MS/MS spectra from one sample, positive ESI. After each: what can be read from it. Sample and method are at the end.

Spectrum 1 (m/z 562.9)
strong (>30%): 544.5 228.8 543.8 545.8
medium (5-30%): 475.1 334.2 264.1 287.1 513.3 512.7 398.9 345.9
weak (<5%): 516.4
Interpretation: Likely inorganic or metal-containing ion. It comes off at 60.3 min. Collision energy 35.

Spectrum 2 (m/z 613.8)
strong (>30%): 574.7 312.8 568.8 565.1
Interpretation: Likely inorganic or metal-containing ion. The spectrum may be mixed. It comes off at 63.7 min. Collision energy 35.

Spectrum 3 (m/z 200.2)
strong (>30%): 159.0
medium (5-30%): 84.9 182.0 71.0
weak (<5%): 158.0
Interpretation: Ion formula probably C13H30N+. The spectrum may be mixed. It comes off at 64.3 min. Collision energy 35.

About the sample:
Acquired on: LTQ-FT (Thermo Fisher Scientific)
Run details: blank injection
Project: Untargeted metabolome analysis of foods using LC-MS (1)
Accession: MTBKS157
